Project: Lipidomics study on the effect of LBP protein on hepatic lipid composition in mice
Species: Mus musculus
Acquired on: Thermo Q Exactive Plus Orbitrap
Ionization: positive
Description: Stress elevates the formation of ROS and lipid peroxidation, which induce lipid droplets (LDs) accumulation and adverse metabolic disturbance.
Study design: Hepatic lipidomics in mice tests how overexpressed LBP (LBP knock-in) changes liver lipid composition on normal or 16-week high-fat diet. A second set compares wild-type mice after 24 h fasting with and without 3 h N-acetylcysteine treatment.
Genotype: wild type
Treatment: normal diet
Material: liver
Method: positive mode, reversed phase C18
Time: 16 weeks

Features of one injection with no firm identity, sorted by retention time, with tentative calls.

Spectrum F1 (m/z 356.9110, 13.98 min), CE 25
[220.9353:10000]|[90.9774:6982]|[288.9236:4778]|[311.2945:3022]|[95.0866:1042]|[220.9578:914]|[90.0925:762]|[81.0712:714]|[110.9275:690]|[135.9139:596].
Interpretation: Low-mass fragments fit 95.0866 C7H11+, 90.0925 C4H12NO+. No confident formula. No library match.

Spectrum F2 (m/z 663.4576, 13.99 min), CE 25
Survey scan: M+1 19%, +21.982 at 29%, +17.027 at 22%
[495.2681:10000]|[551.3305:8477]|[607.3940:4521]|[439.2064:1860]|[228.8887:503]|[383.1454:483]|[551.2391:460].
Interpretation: [M+H]+ of C42H63O4P; best candidate, uncertain: Tris(2,4-di-tert-butylphenyl)phosphate, CC(C)(C)c1ccc(OP(=O)(Oc2ccc(C(C)(C)C)cc2C(C)(C)C)Oc2ccc(C(C)(C)C)cc2C(C)(C)C)c(C(C)(C)C)c1.

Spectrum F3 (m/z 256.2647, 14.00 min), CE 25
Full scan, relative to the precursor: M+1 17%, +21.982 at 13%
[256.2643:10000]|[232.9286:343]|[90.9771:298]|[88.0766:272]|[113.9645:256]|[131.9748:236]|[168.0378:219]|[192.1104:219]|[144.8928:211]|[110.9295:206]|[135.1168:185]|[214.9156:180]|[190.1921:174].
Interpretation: Composition C16H34NO+; not identified further. A better scan would help confirm this.

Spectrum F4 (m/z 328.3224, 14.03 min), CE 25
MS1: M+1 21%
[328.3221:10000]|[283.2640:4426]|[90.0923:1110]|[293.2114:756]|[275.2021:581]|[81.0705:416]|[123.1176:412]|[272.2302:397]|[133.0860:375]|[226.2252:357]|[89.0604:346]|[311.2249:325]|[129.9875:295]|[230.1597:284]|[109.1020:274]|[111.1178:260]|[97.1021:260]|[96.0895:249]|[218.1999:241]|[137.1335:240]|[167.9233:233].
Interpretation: Best ion formula, uncertain: C20H42NO2+. This spectrum alone may not be enough to confirm it.

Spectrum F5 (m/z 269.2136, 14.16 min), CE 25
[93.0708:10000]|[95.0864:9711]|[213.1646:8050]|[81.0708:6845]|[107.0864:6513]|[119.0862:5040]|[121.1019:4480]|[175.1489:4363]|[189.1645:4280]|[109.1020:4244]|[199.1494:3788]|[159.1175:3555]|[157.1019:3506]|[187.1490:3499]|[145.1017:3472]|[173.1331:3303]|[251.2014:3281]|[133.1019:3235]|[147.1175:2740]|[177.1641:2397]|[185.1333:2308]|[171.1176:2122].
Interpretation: Best ion formula, uncertain: C16H29O3+. The spectrum may be mixed.
Peak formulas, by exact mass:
- 81.0708 C6H9+ (C10H20O3 lost)
- 93.0708 C7H9+ (C9H20O3 lost)
- 95.0864 C7H11+ (C9H18O3 lost)
- 107.0864 C8H11+ (C8H18O3 lost)
- 109.1020 C8H13+ (C8H16O3 lost)
- 119.0862 C9H11+ (C7H18O3 lost)
- 121.1019 C9H13+ (C7H16O3 lost)
- 133.1019 C10H13+ (C6H16O3 lost)
- 145.1017 C11H13+ (C5H16O3 lost)
- 147.1175 C11H15+ (C5H14O3 lost)
- 171.1176 C13H15+ (C3H14O3 lost)
- 173.1331 C13H17+ (C3H12O3 lost)
- 175.1489 C13H19+ (C3H10O3 lost)
- 185.1333 C14H17+ (C2H12O3 lost)
- 187.1490 C14H19+ (C2H10O3 lost)
- 189.1645 C14H21+ (C2H8O3 lost)
- 199.1494 C15H19+ (CH10O3 lost)

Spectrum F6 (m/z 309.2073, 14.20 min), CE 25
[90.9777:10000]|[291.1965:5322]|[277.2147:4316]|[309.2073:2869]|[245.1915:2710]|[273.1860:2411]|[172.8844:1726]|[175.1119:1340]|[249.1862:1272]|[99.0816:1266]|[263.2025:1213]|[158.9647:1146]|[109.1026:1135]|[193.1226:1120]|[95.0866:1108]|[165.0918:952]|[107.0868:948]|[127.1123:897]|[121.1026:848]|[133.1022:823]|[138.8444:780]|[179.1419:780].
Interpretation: Composition C18H29O4+; not identified further. The spectrum may be mixed.

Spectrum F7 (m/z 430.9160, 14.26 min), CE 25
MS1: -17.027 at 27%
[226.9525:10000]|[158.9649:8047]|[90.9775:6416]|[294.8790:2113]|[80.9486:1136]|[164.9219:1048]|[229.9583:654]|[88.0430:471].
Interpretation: Reads as salt cluster ion (C6H6O12Na7+).

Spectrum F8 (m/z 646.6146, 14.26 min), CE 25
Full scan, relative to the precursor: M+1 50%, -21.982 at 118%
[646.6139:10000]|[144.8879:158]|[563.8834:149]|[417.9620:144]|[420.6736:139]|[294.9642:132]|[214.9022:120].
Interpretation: Likely inorganic or metal-containing ion.
